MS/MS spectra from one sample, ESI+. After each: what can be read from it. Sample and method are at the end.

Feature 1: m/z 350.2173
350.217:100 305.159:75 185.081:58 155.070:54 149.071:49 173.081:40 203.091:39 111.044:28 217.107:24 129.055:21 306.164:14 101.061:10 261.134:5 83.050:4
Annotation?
Ranked ion formulas (unconfirmed): C16H32NO7+ (80% of fragment height). If C16H32NO7+: fragments: 305.159 C14H25O7+, 261.134 C12H21O6+, 217.107 C10H17O5+, 203.091 C9H15O5+, 185.081 C9H13O4+, 129.055 C6H9O3+, 111.044 C6H7O2+, 101.061 C5H9O2+, 83.050 C5H7O+. Mass differences fit C2H7N to 305.159. RT = 178 s

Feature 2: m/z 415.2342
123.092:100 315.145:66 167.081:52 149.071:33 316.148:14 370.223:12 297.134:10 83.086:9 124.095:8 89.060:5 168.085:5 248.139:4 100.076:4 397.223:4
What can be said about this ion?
Ion formula probably C22H31N4O4+. RT = 182 s.
Assigned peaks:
m/z 315.145 C16H19N4O3+
m/z 297.134 C16H17N4O2+
m/z 248.139 C13H18N3O2+
m/z 167.081 C8H11N2O2+
m/z 149.071 C8H9N2O+
m/z 123.092 C7H11N2+
m/z 83.086 C6H11+

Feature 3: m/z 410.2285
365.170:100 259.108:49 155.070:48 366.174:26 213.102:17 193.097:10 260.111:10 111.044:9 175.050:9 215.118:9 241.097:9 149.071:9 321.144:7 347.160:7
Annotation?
Ion formula probably C20H32N3O6+. RT = 179 s.
Assigned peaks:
m/z 365.170 C18H25N2O6+
m/z 347.160 C18H23N2O5+
m/z 321.144 C16H21N2O5+
m/z 215.118 C13H15N2O+
m/z 213.102 C13H13N2O+
m/z 193.097 C10H13N2O2+
m/z 175.050 C9H7N2O2+
m/z 149.071 C8H9N2O+
m/z 111.044 C6H7O2+

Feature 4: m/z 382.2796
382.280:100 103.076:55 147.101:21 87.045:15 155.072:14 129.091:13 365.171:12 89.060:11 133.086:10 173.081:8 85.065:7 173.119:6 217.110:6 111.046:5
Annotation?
Ranked ion formulas (unconfirmed): C18H40NO7+ (70% of fragment height). If C18H40NO7+: main product ions: 173.119 C9H17O3+, 147.101 C7H15O3+, 129.091 C7H13O2+, 111.046 C6H7O2+, 103.076 C5H11O2+, 89.060 C4H9O2+, 87.045 C4H7O2+, 85.065 C5H9O+. RT = 188 s

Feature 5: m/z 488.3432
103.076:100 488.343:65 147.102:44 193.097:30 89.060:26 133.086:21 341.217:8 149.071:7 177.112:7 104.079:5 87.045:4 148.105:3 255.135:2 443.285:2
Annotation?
The ion is C22H50NO10+. Likely class: Organooxygen compounds. This scan alone may not settle the call. RT = 173 s.
Assigned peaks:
m/z 488.343 precursor
m/z 341.217 C15H33O8+
m/z 177.112 C8H17O4+
m/z 147.102 C7H15O3+
m/z 103.076 C5H11O2+
m/z 89.060 C4H9O2+
m/z 87.045 C4H7O2+

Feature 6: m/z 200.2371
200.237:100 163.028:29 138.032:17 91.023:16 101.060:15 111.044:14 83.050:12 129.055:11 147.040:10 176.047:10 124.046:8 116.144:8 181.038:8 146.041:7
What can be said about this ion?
Ion formula probably C13H30N+. Some main peaks are unassigned, so the spectrum may be mixed. RT = 187 s

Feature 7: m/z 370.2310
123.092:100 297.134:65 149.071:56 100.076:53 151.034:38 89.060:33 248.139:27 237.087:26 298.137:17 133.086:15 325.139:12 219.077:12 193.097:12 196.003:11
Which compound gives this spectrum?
Small ions: 89.060 C4H9O2+. Possible markers: 89.060 (polyethylene glycol unit). RT = 171 s

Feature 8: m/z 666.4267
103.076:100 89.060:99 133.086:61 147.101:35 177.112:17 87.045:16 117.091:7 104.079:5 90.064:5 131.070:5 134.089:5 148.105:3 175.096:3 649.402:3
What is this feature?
[M+NH4]+ of C29H60O15, probably COCCOCCOCCOCCOCCOCCOCCOCCOCCOCCOCCOCCOCCOCCO. Likely class: Organooxygen compounds. RT = 179 s.
Chance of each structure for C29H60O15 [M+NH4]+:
COCCOCCOCCOCCOCCOCCOCCOCCOCCOCCOCCOCCOCCOCCO, p=72%
something else, p=28%
Assigned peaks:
m/z 177.112 C8H17O4+
m/z 147.101 C7H15O3+ from *CCOCCOCCOC
m/z 131.070 C6H11O3+
m/z 117.091 C6H13O2+
m/z 103.076 C5H11O2+ from *CCOCCOC
m/z 89.060 C4H9O2+
m/z 87.045 C4H7O2+

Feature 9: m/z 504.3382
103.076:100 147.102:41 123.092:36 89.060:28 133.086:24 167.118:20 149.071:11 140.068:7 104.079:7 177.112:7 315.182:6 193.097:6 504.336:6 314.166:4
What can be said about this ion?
C22H50NO11+; most likely C22H46O11 as [M+NH4]+. No structure assigned. Likely class: Organooxygen compounds. RT = 184 s.
Chance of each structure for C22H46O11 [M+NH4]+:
COCCOCCOCCOCCOCCOCCOCCOCCOCCOCCOC, p=27%
something else, p=73%
Assigned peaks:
m/z 504.336 precursor
m/z 177.112 C8H17O4+
m/z 147.102 C7H15O3+
m/z 103.076 C5H11O2+
m/z 89.060 C4H9O2+

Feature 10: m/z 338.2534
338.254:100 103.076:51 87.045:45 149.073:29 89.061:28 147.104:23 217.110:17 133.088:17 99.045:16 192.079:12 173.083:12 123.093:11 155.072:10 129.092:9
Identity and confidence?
Ion formula probably C16H36NO6+. RT = 180 s.
Chance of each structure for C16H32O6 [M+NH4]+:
C=CCOCCOCCOCCOCCOCCOC(C)C, p=13%
C=CCOCCOCCOCCOCCOCCOCCC (in silico), p=9%
something else, p=78%
Assigned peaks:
m/z 338.254 precursor
m/z 147.104 C7H15O3+
m/z 129.092 C7H13O2+
m/z 103.076 C5H11O2+
m/z 99.045 C5H7O2+
m/z 89.061 C4H9O2+
m/z 87.045 C4H7O2+

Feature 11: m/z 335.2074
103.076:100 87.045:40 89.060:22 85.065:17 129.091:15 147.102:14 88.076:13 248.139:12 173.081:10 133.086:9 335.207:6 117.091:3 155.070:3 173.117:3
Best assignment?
C17H27N4O3+; most likely C17H26N4O3 as [M+H]+. No structure assigned. Likely class: Benzene and substituted derivatives. This scan alone may not settle the call. RT = 186 s.
Assigned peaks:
m/z 335.207 precursor
m/z 248.139 C13H18N3O2+
m/z 147.102 C7H15O3+
m/z 129.091 C7H13O2+
m/z 103.076 C5H11O2+
m/z 88.076 C4H10NO+
m/z 87.045 C4H7O2+
m/z 85.065 C5H9O+

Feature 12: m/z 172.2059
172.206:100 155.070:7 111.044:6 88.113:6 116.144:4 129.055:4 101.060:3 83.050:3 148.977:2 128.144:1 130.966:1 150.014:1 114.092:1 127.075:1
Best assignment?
Ion formula probably C11H26N+. The call may need more than this one scan. RT = 181 s

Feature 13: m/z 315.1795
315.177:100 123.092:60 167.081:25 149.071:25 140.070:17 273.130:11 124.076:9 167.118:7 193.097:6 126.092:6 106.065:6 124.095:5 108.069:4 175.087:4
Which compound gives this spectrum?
The ion is C14H28NaO6+. This ion alone may not settle the call. Some main peaks are unassigned, so the spectrum may be mixed. RT = 182 s

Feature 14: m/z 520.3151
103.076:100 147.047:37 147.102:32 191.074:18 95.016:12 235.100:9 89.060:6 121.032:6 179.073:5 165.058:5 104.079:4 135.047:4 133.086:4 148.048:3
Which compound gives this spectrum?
Ion formula probably C22H50NO10S+. RT = 175 s.
Assigned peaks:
m/z 191.074 C8H15O3S+
m/z 179.073 C7H15O3S+
m/z 165.058 C6H13O3S+
m/z 147.102 C7H15O3+
m/z 147.047 C6H11O2S+
m/z 135.047 C5H11O2S+
m/z 121.032 C4H9O2S+
m/z 103.076 C5H11O2+
m/z 95.016 C2H7O2S+
m/z 89.060 C4H9O2+

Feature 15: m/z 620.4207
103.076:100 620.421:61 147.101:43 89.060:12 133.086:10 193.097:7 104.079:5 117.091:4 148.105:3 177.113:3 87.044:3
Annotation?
C28H62NO13+; most likely C28H58O13 as [M+NH4]+. No structure assigned. Likely class: Organooxygen compounds. RT = 189 s.
Chance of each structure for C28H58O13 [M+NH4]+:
COCCOCCOCCOCCOCCOCCOCCOCCOCCOCCOCCOCCOC(C)C, p=30%
CCCOCCOCCOCCOCCOCCOCCOCCOCCOCCOCCOCCOCCOC, p=13%
CCOCCOCCOCCOCCOCCOCCOCCOCCOCCOCCOCCOCCOCC, p=5%
something else, p=52%
Assigned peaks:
m/z 620.421 precursor
m/z 147.101 C7H15O3+
m/z 117.091 C6H13O2+
m/z 103.076 C5H11O2+
m/z 89.060 C4H9O2+

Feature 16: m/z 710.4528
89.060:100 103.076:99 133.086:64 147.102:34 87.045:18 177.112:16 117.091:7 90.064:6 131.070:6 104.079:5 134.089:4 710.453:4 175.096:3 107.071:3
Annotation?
Tentatively COCCOCCOCCOCCOCCOCCOCCOCCOCCOCCOCCOCCOCCOCCOCCO (C31H64O16, [M+NH4]+). Likely class: Organooxygen compounds. RT = 183 s.
Chance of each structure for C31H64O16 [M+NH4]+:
COCCOCCOCCOCCOCCOCCOCCOCCOCCOCCOCCOCCOCCOCCOCCO, p=62%
something else, p=38%
Assigned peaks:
m/z 710.453 precursor
m/z 177.112 C8H17O4+
m/z 147.102 C7H15O3+
m/z 131.070 C6H11O3+
m/z 117.091 C6H13O2+
m/z 103.076 C5H11O2+
m/z 89.060 C4H9O2+
m/z 87.045 C4H7O2+

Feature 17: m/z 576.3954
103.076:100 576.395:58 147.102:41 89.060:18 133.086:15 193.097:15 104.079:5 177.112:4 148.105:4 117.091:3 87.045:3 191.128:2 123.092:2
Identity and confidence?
C26H58NO12+; most likely C26H54O12 as [M+NH4]+. No structure assigned. Likely class: Organooxygen compounds. RT = 183 s.
Chance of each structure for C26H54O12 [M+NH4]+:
COCCOCCOCCOCCOCCOCCOCCOCCOCCOCCOCCOC(C)C, p=47%
CCCOCCOCCOCCOCCOCCOCCOCCOCCOCCOCCOCCOC, p=10%
CCOCCOCCOCCOCCOCCOCCOCCOCCOCCOCCOCCOCC, p=3%
something else, p=40%
Assigned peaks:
m/z 576.395 precursor
m/z 147.102 C7H15O3+
m/z 103.076 C5H11O2+
m/z 89.060 C4H9O2+

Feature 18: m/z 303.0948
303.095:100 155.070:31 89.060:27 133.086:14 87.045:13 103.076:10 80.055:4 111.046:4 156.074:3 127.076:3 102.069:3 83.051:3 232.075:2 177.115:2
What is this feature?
Small ions: 111.046 C6H7O2+, 89.060 C4H9O2+, 87.045 C4H7O2+. Possible markers: 89.060 (polyethylene glycol unit). RT = 172 s

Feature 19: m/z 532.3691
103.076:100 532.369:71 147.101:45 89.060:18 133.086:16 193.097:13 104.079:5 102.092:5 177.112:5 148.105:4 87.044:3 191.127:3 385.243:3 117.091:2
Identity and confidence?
Ion formula probably C24H54NO11+. RT = 179 s.
Chance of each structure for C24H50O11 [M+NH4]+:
COCCOCCOCCOCCOCCOCCOCCOCCOCCOCCOC(C)C, p=38%
something else, p=62%
Assigned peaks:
m/z 532.369 precursor
m/z 177.112 C8H17O4+
m/z 147.101 C7H15O3+
m/z 103.076 C5H11O2+
m/z 89.060 C4H9O2+

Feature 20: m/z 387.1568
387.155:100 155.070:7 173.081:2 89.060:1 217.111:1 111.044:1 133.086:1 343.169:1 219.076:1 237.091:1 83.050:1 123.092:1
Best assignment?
Ion formula probably C20H23N2O6+. RT = 184 s.
Assigned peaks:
m/z 387.155 precursor
m/z 343.169 C19H23N2O4+
m/z 237.091 C16H13O2+
m/z 219.076 C11H11N2O3+
m/z 123.092 C7H11N2+
m/z 111.044 C6H7O2+
m/z 89.060 C4H9O2+
m/z 83.050 C5H7O+

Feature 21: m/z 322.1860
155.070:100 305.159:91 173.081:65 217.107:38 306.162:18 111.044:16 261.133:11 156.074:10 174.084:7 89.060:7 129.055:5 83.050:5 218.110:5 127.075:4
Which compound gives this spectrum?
Tentatively 1,4,7,10,13-pentaoxacyclononadecane-14,19-dione, O=C1CCCCC(=O)OCCOCCOCCOCCO1 (C14H24O7, [M+NH4]+). RT = 178 s.
Chance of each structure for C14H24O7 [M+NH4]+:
1,4,7,10,13-pentaoxacyclononadecane-14,19-dione, O=C1CCCCC(=O)OCCOCCOCCOCCO1, p=53%
something else, p=47%
Assigned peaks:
m/z 305.159 C14H25O7+
m/z 261.133 C12H21O6+
m/z 217.107 C10H17O5+
m/z 129.055 C6H9O3+
m/z 111.044 C6H7O2+
m/z 89.060 C4H9O2+
m/z 83.050 C5H7O+

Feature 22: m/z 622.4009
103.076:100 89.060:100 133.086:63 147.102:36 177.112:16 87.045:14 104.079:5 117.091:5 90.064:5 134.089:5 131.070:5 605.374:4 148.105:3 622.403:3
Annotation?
Tentatively COCCOCCOCCOCCOCCOCCOCCOCCOCCOCCOCCOCCOCCO (C27H56O14, [M+NH4]+). Likely class: Organooxygen compounds. RT = 174 s.
Chance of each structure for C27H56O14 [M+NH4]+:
COCCOCCOCCOCCOCCOCCOCCOCCOCCOCCOCCOCCOCCO, p=65%
something else, p=35%
Assigned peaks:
m/z 622.403 precursor
m/z 605.374 C27H57O14+
m/z 177.112 C8H17O4+
m/z 147.102 C7H15O3+
m/z 131.070 C6H11O3+
m/z 117.091 C6H13O2+
m/z 103.076 C5H11O2+
m/z 89.060 C4H9O2+
m/z 87.045 C4H7O2+

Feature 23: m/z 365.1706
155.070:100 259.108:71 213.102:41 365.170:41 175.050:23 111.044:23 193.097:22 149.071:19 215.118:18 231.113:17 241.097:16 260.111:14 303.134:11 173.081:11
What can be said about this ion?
C18H25N2O6+; most likely C18H24N2O6 as [M+H]+. No structure assigned. RT = 178 s.
Assigned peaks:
m/z 365.170 precursor
m/z 303.134 C16H19N2O4+
m/z 259.108 C14H15N2O3+
m/z 231.113 C13H15N2O2+
m/z 215.118 C13H15N2O+
m/z 213.102 C13H13N2O+
m/z 193.097 C10H13N2O2+
m/z 175.050 C9H7N2O2+
m/z 149.071 C8H9N2O+
m/z 111.044 C6H7O2+

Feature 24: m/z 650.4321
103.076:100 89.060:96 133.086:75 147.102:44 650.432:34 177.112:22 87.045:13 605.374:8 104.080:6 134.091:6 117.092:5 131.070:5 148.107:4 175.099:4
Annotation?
C29H64NO14+; most likely C29H60O14 as [M+NH4]+. No structure assigned. Likely class: Organooxygen compounds. RT = 176 s.
Chance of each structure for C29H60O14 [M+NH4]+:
CCOCCOCCOCCOCCOCCOCCOCCOCCOCCOCCOCCOCCOCCOC, p=30%
something else, p=70%
Assigned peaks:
m/z 650.432 precursor
m/z 605.374 C27H57O14+
m/z 177.112 C8H17O4+
m/z 147.102 C7H15O3+
m/z 131.070 C6H11O3+
m/z 117.092 C6H13O2+
m/z 103.076 C5H11O2+
m/z 89.060 C4H9O2+
m/z 87.045 C4H7O2+

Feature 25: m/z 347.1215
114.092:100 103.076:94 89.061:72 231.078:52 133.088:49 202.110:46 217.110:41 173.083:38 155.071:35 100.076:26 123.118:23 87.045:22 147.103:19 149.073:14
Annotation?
Small ions: 123.118 C9H15+, 89.061 C4H9O2+, 87.045 C4H7O2+. Possible markers: 89.061 (polyethylene glycol unit). RT = 174 s

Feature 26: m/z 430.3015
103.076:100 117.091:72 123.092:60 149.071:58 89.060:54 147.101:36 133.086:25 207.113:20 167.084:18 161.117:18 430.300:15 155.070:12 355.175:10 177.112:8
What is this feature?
Ion formula probably C19H44NO9+. RT = 186 s.
Assigned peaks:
m/z 430.300 precursor
m/z 177.112 C8H17O4+
m/z 161.117 C8H17O3+
m/z 147.101 C7H15O3+
m/z 117.091 C6H13O2+
m/z 103.076 C5H11O2+
m/z 89.060 C4H9O2+

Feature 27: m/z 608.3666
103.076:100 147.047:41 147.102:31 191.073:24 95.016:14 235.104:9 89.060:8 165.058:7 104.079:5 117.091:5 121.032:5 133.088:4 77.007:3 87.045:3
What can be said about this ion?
Ion formula probably C26H58NO12S+. RT = 184 s.
Assigned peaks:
m/z 191.073 C8H15O3S+
m/z 165.058 C6H13O3S+
m/z 147.102 C7H15O3+
m/z 147.047 C6H11O2S+
m/z 121.032 C4H9O2S+
m/z 117.091 C6H13O2+
m/z 103.076 C5H11O2+
m/z 95.016 C2H7O2S+
m/z 89.060 C4H9O2+

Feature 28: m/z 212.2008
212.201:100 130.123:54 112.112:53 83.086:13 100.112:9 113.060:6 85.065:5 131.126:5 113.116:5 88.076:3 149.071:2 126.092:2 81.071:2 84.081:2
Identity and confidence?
C13H26NO+; most likely C13H25NO as [M+H]+. No structure assigned. RT = 187 s.
Assigned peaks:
m/z 212.201 precursor
m/z 130.123 C7H16NO+
m/z 112.112 C7H14N+
m/z 100.112 C6H14N+
m/z 88.076 C4H10NO+
m/z 85.065 C5H9O+
m/z 83.086 C6H11+

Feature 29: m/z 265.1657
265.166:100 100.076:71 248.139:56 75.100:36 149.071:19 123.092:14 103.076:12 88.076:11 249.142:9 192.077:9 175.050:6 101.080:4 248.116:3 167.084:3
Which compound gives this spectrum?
C13H21N4O2+; most likely C13H20N4O2 as [M+H]+. No structure assigned. RT = 172 s.
Assigned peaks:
m/z 265.166 precursor
m/z 248.139 C13H18N3O2+
m/z 192.077 C9H10N3O2+
m/z 149.071 C8H9N2O+
m/z 123.092 C7H11N2+
m/z 103.076 C5H11O2+
m/z 100.076 C5H10NO+
m/z 88.076 C4H10NO+

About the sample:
Species: Homo sapiens
Acquired on: Q Exactive
Study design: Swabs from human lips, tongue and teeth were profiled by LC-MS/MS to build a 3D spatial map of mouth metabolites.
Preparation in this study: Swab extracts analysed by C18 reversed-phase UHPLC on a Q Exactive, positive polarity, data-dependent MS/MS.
Material: mouth swab
Method: C18 RP-UHPLC, Q Exactive, positive mode
Study: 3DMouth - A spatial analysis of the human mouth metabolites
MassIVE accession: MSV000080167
